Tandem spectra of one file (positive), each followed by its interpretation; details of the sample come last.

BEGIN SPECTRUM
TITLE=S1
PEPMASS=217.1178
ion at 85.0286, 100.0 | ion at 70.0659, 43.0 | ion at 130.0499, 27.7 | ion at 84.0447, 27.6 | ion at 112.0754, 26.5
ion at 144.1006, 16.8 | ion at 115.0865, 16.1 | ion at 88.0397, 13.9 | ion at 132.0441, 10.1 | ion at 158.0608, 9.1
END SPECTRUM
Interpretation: [M+H]+ of C9H16N2O4; best candidate, uncertain: 2,5-Bis(acetylamino)pentanoic acid, CC(=O)NCCCC(NC(C)=O)C(=O)O. Likely class: Carboxylic acids and derivatives. Confidence 0.56. Observed at 0.4 min.
Peak assignments: 130.0499 C5H8NO3+ (loss of C4H9NO); 115.0865 C5H11N2O+ (loss of C4H6O3); 112.0754 C6H10NO+ (loss of C3H7NO3); 88.0397 C3H6NO2+ (loss of C6H11NO2); 85.0286 C4H5O2+ (loss of C5H12N2O2); 84.0447 C4H6NO+ (loss of C5H11NO3); 70.0659 C4H8N+ (loss of C5H9NO4)
Candidates for C9H16N2O4 [M+H]+, with the chance of each: 2,5-Bis(acetylamino)pentanoic acid, CC(=O)NCCCC(NC(C)=O)C(=O)O 56%; something else 44%

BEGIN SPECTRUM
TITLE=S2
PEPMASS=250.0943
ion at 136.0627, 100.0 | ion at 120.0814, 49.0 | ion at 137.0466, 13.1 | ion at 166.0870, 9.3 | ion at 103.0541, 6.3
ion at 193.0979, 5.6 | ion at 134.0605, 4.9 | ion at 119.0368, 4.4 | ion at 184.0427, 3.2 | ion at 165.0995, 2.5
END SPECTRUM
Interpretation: Candidate ion formulas, none certain: C9H16NO7+ (score 0.40, explains 69%). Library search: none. Observed at 0.6 min.

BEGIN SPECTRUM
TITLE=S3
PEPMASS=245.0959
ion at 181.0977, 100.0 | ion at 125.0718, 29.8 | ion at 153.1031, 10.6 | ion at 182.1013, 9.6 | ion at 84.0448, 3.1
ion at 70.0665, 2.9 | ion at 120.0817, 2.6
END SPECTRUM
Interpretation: Tentatively Cyclo(L-Pro-OMet), C[S+]([O-])CCC1NC(=O)C2CCCN2C1=O or a related isomer (C10H16N2O3S, [M+H]+). Confidence 0.63. Observed at 0.6 min.
Peak assignments: 181.0977 C9H13N2O2+ (loss of CH4OS); 153.1031 C8H13N2O+ (loss of C2H4O2S); 125.0718 C6H9N2O+ (loss of C4H8O2S)
Candidates for C10H16N2O3S [M+H]+, with the chance of each: Cyclo(L-Pro-OMet), C[S+]([O-])CCC1NC(=O)C2CCCN2C1=O 63%; something else 37%

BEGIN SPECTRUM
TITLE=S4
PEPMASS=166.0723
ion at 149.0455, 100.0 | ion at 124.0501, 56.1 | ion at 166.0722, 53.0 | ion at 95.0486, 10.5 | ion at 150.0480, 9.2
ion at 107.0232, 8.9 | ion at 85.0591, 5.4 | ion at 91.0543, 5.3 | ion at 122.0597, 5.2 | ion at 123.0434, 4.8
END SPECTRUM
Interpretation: Composition C6H8N5O+; not identified further. This scan alone may not settle the call. Observed at 0.3 min.

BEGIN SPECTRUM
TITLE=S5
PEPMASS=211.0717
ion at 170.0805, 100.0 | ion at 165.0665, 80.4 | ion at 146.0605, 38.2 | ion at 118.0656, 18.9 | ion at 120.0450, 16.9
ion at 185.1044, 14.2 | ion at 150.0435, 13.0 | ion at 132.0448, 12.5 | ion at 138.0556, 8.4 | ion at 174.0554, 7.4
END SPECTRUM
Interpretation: Composition C9H11N2O4+; not identified further. This scan alone may not settle the call. Observed at 0.5 min.

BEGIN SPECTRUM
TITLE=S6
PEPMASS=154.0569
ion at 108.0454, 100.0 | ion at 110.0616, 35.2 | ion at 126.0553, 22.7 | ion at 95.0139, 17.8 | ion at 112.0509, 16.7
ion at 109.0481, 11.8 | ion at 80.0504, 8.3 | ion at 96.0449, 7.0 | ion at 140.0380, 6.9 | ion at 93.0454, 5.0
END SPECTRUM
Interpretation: Fragments with one fitting formula: 80.0504 C5H6N+. No confident formula. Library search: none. Observed at 0.6 min.

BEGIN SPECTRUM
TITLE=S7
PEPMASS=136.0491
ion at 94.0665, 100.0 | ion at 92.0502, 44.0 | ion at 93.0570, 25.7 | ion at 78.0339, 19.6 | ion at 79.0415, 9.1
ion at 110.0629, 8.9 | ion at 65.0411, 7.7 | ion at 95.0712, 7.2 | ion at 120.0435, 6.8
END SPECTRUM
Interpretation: No confident formula. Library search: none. Observed at 0.3 min.

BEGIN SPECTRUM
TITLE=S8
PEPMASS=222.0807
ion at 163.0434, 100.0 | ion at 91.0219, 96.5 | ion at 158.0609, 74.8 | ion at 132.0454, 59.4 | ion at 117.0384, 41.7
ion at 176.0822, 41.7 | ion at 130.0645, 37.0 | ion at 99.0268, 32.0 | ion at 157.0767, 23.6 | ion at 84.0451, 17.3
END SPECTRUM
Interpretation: Ion formula probably C8H16NO4S+. This spectrum alone may not be enough to confirm it. Confidence 0.79. Observed at 0.6 min.
Peak assignments: 163.0434 C6H11O3S+ (loss of C2H5NO); 132.0454 C8H6NO+ (loss of H10O3S); 117.0384 C5H9OS+ (loss of C3H7NO3); 99.0268 C5H7S+ (loss of C3H9NO4); 91.0219 C3H7OS+ (loss of C5H9NO3); 84.0451 C4H6NO+ (loss of C4H10O3S)
Candidates for C8H15NO4S [M+H]+, with the chance of each: N-Acetyl-S- (3-hydroxypropyl)-cysteine, CC(=O)NC(CSCCCO)C(=O)O 51%; N-Acetyl-S-(2-hydroxypropyl)-cysteine, CC(=O)NC(CSCC(C)O)C(=O)O 3%; something else 46%

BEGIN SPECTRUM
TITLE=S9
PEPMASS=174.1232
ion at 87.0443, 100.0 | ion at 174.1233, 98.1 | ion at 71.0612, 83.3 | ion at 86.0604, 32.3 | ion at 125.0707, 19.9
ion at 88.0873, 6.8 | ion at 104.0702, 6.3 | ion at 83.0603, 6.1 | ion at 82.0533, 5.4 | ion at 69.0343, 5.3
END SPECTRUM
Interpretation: Fragments with one fitting formula: 104.0702 C4H10NO2+, 88.0873 C3H10N3+, 87.0443 C4H7O2+, 86.0604 C4H8NO+, 71.0612 C3H7N2+. Candidate ion formulas, none certain: C7H16N3O2+ (score 0.37, explains 79%). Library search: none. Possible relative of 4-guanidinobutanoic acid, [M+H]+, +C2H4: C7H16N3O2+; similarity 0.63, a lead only. Observed at 0.4 min.

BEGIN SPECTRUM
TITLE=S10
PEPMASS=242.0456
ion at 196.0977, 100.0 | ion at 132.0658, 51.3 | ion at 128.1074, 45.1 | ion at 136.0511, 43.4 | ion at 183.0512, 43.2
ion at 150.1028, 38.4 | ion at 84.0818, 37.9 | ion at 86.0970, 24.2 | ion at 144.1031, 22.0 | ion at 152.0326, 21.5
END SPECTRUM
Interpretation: C8H13NNaO4S+; most likely C8H13NO4S as [M+Na]+. No structure assigned. Likely class: Carboxylic acids and derivatives. This ion alone may not settle the call. Confidence 0.91. Observed at 0.4 min.
Peak assignments: 152.0326 C5H7NNaO3+ (loss of C3H6OS); 132.0658 C5H10NO3+ (loss of C3H3NaOS); 86.0970 C5H12N+ (loss of C3HNaO4S); 84.0818 C5H10N+ (loss of C3H3NaO4S)

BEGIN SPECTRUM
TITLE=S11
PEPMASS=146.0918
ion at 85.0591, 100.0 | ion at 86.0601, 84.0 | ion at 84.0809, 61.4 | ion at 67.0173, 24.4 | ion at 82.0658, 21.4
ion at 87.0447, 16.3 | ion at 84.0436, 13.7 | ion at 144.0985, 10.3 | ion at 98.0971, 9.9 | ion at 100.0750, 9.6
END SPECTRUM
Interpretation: Ion formula probably C5H12N3O2+. This scan alone may not settle the call. Observed at 0.3 min.

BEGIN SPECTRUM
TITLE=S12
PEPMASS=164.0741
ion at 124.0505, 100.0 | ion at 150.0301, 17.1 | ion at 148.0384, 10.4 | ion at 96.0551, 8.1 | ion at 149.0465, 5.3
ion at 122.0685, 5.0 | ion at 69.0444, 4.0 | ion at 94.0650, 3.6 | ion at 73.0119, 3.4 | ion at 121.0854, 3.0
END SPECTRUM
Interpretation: Ion formula probably C6H14NO2S+. This scan alone may not settle the call. Much of the strong signal is not assigned to this ion. Observed at 0.4 min.

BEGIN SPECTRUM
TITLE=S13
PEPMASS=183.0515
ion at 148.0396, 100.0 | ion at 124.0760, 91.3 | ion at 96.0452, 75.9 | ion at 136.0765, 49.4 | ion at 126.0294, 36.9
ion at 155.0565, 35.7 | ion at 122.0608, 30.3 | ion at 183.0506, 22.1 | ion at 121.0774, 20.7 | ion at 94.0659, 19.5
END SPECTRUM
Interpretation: C6H7N4O3+; most likely C6H6N4O3 as [M+H]+. No structure assigned. Observed at 0.5 min.

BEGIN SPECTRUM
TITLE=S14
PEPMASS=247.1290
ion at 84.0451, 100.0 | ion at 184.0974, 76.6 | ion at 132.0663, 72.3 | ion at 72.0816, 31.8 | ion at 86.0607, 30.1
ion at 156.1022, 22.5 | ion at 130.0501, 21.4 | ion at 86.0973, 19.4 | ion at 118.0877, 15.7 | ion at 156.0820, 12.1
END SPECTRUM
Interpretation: [M+H]+ of C10H18N2O5; best candidate, uncertain: gamma-glutamylvaline, CC(C)C(NC(=O)CCC(N)C(=O)O)C(=O)O. Likely class: Carboxylic acids and derivatives. Confidence 0.51. Observed at 0.5 min.
Peak assignments: 184.0974 C9H14NO3+ (loss of CH5NO2); 156.1022 C8H14NO2+ (loss of C2H5NO3); 132.0663 C5H10NO3+ (loss of C5H9NO2); 130.0501 C5H8NO3+ (loss of C5H11NO2); 118.0877 C5H12NO2+ (loss of C5H7NO3); 86.0973 C5H12N+ (loss of C5H7NO5); 86.0607 C4H8NO+ (loss of C6H11NO4); 84.0451 C4H6NO+ (loss of C6H13NO4); 72.0816 C4H10N+ (loss of C6H9NO5)
Candidates for C10H18N2O5 [M+H]+, with the chance of each: gamma-glutamylvaline, CC(C)C(NC(=O)CCC(N)C(=O)O)C(=O)O 51%; 2-amino-5-[[(1S)-1-carboxybutyl]amino]-5-oxopentanoic acid, CCCC(NC(=O)CCC(N)C(=O)O)C(=O)O 4%; H-glu-val-oh, CC(C)C(NC(=O)C(N)CCC(=O)O)C(=O)O 3%; something else 42%

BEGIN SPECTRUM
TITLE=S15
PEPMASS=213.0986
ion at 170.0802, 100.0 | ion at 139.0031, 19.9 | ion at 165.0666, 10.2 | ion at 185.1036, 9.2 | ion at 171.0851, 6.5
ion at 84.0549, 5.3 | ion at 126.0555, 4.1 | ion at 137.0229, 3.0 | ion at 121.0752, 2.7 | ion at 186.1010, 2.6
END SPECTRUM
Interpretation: Ion formula probably C8H13N4O3+. Confidence 0.66. Observed at 0.6 min.
Peak assignments: 185.1036 C7H13N4O2+ (loss of CO); 126.0555 C6H8NO2+ (loss of C2H5N3O)
Candidates for C8H12N4O3 [M+H]+, with the chance of each: CN(C=O)c1c(N)n(C)c(=O)n(C)c1=O 51%; something else 49%

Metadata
Species: Homo sapiens
Mass spectrometer: maXis
Study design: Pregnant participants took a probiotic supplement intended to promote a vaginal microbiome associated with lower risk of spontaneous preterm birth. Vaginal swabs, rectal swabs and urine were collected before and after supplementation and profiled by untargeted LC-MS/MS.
Method: C18 RP-UHPLC, positive, Bruker maXis Impact
Clinical group: pregnant
Material: urine
Treatment: after probiotic supplement
Project: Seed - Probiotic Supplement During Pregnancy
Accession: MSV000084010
